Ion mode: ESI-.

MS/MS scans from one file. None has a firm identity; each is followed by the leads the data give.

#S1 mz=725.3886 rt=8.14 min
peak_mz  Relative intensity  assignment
78.959  102  O3P-
152.996  74  C3H6O5P-
171.103  251  C9H15O3-
241.012  108  C6H10O8P-
255.233  212  C16H31O2-
725.388  999  precursor
-> Tentatively the lipid PI 25:1;O (C34H63O14P, [M-H]-).

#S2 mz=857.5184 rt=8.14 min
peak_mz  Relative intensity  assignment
714.508  999  C43H70O8-•
715.512  436
716.515  107
857.519  243  precursor
-> C45H78O13P-; most likely C45H79O13P as [M-H]-. No structure assigned. Likely class: Glycerophospholipids. A better scan would help confirm this.

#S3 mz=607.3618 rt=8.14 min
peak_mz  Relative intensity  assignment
78.959  999  O3P-
125.097  72  C8H13O-
152.996  141  C3H6O5P-
283.264  114  C18H35O2-
607.361  192  precursor
-> Tentatively the lipid PA 27:1;O2 (C30H57O10P, [M-H]-).
